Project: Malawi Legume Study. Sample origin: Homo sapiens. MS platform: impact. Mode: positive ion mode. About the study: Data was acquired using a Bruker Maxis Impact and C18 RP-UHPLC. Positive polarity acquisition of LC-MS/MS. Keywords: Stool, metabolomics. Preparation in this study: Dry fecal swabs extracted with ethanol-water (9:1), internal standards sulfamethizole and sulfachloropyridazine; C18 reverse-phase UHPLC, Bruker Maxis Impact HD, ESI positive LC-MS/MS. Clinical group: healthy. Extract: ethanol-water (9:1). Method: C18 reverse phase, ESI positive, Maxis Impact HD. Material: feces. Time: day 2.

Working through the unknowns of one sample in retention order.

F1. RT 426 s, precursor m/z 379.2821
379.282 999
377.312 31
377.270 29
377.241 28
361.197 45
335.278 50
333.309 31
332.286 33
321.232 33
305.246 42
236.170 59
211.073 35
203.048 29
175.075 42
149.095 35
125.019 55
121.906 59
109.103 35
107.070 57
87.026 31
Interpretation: Ion formula probably C23H39O4+. A better scan would help confirm this.

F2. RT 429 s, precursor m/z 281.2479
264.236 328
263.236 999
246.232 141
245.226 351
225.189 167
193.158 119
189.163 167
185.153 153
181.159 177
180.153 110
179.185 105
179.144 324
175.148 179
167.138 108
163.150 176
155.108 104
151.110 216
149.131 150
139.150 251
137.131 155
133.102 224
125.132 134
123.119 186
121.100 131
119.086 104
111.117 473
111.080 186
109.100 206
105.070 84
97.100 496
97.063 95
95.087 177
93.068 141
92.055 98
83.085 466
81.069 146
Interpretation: Ion C18H33O2+, likely [M+H]+ of C18H32O2; structure open. Class: Fatty Acyls. Estimated probability 0.81.
Assigned peaks: m/z 263.236 C18H31O+ (loss of H2O) | m/z 245.226 C18H29+ (loss of 2 H2O) | m/z 193.158 C13H21O+ (loss of C5H12O) | m/z 185.153 C11H21O2+ (loss of C7H12) | m/z 181.159 C12H21O+ (loss of C6H12O) | m/z 179.144 C12H19O+ (loss of C6H14O) | m/z 155.108 C9H15O2+ (loss of C9H18) | m/z 149.131 C11H17+ (loss of C7H16O2) | m/z 137.131 C10H17+ (loss of C8H16O2) | m/z 133.102 C10H13+ (loss of C8H20O2) | m/z 125.132 C9H17+ (loss of C9H16O2) | m/z 121.100 C9H13+ (loss of C9H20O2) | m/z 119.086 C9H11+ (loss of C9H22O2) | m/z 111.117 C8H15+ (loss of C10H18O2) | m/z 111.080 C7H11O+ (loss of C11H22O) | m/z 109.100 C8H13+ (loss of C10H20O2) | m/z 105.070 C8H9+ (loss of C10H24O2) | m/z 97.100 C7H13+ (loss of C11H20O2) | m/z 83.085 C6H11+ (loss of C12H22O2) | m/z 81.069 C6H9+

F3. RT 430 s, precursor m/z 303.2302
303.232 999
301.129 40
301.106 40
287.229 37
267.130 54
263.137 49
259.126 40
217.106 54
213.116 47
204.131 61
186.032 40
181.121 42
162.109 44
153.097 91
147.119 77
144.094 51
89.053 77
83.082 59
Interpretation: Ion formula probably C20H31O2+. A better scan would help confirm this.

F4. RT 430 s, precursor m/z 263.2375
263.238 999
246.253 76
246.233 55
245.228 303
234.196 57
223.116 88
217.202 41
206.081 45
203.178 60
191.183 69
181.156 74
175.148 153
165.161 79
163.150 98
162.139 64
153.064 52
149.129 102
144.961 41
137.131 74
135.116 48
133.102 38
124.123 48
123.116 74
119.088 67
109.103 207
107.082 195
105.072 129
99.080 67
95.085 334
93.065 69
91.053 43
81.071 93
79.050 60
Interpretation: Ion formula C18H31O+; adduct and structure open. A better scan would help confirm this.

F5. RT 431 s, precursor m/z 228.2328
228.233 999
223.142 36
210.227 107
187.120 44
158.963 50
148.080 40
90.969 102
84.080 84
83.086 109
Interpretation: Ion formula probably C14H30NO+.

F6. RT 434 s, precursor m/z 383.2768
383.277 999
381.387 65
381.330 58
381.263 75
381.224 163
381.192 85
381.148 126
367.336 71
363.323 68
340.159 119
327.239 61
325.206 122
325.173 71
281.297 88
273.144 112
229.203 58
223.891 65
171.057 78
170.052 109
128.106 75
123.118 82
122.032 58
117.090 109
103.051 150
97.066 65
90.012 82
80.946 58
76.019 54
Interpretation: Ion formula probably C22H39O5+. A better scan would help confirm this.

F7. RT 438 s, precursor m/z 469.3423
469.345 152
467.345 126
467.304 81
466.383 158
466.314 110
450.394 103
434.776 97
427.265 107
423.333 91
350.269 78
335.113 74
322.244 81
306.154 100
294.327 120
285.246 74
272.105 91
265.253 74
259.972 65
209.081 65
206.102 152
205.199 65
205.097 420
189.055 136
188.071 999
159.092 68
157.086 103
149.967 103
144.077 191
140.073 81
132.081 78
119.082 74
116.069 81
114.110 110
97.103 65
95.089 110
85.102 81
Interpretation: Ion C29H45N2O3+, likely [M+H]+ of C29H44N2O3; structure open. Class: Carboxylic acids and derivatives. Estimated probability 0.79.
Assigned peaks: m/z 469.345 C29H45N2O3+ (precursor) | m/z 350.269 C21H36NO3+ (loss of C8H9N) | m/z 265.253 C18H33O+ | m/z 205.097 C11H13N2O2+ | m/z 189.055 C11H9O3+ | m/z 188.071 C11H10NO2+ | m/z 159.092 C10H11N2+ | m/z 157.086 C8H13O3+ | m/z 132.081 C9H10N+ | m/z 119.082 C4H11N2O2+ | m/z 85.102 C6H13+

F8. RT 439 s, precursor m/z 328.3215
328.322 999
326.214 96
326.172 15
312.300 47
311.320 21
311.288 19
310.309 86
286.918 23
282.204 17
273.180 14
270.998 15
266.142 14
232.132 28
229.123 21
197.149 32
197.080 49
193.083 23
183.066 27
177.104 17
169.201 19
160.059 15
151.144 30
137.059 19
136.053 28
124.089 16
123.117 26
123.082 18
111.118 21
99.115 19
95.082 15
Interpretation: Ion formula C20H42NO2+; adduct and structure open.

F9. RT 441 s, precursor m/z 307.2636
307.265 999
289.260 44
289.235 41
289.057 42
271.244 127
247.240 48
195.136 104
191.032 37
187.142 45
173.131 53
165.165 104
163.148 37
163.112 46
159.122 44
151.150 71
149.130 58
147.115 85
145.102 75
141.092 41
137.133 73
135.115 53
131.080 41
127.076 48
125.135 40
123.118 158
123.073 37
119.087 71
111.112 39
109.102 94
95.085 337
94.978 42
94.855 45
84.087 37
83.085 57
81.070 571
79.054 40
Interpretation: Tentatively the lipid FA 20:3 (C20H34O2, [M+H]+). Estimated probability 0.54.
Assigned peaks: m/z 307.265 C20H35O2+ (precursor) | m/z 271.244 C20H31+ (loss of 2 H2O) | m/z 165.165 C12H21+ (loss of C8H14O2) | m/z 163.148 C12H19+ (loss of C8H16O2) | m/z 163.112 C11H15O+ (loss of C9H20O) | m/z 145.102 C11H13+ (loss of C9H22O2) | m/z 141.092 C8H13O2+ (loss of C12H22) | m/z 137.133 C10H17+ (loss of C10H18O2) | m/z 127.076 C7H11O2+ (loss of C13H24) | m/z 123.118 C9H15+ (loss of C11H20O2) | m/z 109.102 C8H13+ (loss of C12H22O2) | m/z 95.085 C7H11+ | m/z 83.085 C6H11+ | m/z 81.070 C6H9+ | m/z 79.054 C6H7+

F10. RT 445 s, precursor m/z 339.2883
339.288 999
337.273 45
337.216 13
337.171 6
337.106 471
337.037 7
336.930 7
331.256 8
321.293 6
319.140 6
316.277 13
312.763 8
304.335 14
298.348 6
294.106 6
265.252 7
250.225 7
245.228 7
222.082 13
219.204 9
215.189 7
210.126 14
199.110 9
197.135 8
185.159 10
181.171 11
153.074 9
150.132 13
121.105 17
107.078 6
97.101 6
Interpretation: Ion formula probably C21H39O3+. A better scan would help confirm this.

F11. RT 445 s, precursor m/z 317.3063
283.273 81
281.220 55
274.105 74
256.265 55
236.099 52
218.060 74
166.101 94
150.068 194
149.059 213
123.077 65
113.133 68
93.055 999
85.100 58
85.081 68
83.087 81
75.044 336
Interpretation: Ion C19H41O3+, likely [M+H]+ of C19H40O3; structure open. Estimated probability 0.94.
Assigned peaks: m/z 113.133 C8H17+ | m/z 93.055 C3H9O3+ | m/z 85.100 C6H13+ | m/z 83.087 C6H11+ | m/z 75.044 C3H7O2+

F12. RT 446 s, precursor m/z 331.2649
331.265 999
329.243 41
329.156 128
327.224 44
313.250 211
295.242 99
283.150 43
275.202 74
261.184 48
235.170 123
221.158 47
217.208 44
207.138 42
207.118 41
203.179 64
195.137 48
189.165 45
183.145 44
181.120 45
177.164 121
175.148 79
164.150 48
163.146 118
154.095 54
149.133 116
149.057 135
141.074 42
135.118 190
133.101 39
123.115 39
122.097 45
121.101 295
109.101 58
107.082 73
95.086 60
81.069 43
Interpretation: Tentatively the lipid FA 22:5 (C22H34O2, [M+H]+). Estimated probability 0.67.
Assigned peaks: m/z 331.265 C22H35O2+ (precursor) | m/z 295.242 C22H31+ (loss of 2 H2O) | m/z 275.202 C18H27O2+ (loss of C4H8) | m/z 261.184 C17H25O2+ (loss of C5H10) | m/z 235.170 C15H23O2+ (loss of C7H12) | m/z 207.138 C13H19O2+ (loss of C9H16) | m/z 203.179 C15H23+ (loss of C7H12O2) | m/z 195.137 C12H19O2+ (loss of C10H16) | m/z 189.165 C14H21+ (loss of C8H14O2) | m/z 177.164 C13H21+ (loss of C9H14O2) | m/z 175.148 C13H19+ (loss of C9H16O2) | m/z 149.133 C11H17+ (loss of C11H18O2) | m/z 135.118 C10H15+ (loss of C12H20O2) | m/z 133.101 C10H13+ (loss of C12H22O2) | m/z 121.101 C9H13+ | m/z 109.101 C8H13+ | m/z 95.086 C7H11+ | m/z 81.069 C6H9+

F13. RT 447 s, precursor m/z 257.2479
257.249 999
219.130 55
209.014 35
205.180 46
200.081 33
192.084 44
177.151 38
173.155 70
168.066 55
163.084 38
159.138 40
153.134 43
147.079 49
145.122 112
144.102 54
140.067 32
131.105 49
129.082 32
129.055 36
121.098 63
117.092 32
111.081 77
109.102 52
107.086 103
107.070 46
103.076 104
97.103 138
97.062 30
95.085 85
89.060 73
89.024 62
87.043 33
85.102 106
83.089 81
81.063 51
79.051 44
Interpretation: Ion formula C16H33O2+; adduct and structure open.

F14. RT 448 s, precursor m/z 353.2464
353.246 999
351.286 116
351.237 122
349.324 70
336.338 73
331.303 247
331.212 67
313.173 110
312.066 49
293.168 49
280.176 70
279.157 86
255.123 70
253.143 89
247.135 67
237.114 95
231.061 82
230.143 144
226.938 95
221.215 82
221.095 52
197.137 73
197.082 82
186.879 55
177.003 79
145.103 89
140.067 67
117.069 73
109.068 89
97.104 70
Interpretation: Ion formula C22H34NaO2+; adduct and structure open. This ion alone may not settle the call.

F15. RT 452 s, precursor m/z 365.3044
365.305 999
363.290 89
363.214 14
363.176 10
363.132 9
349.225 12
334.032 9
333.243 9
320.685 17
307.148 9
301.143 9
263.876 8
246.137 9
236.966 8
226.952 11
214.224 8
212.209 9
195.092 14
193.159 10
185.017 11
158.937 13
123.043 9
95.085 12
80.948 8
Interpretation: Ion formula probably C23H41O3+. A better scan would help confirm this.

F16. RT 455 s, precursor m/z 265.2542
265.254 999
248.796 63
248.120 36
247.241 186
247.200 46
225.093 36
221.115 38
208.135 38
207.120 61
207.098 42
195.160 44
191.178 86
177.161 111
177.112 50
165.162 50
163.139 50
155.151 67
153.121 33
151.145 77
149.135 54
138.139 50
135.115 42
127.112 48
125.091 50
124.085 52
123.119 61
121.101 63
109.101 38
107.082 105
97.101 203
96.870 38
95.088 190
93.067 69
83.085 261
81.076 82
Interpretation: Ion formula C18H33O+; adduct and structure open.
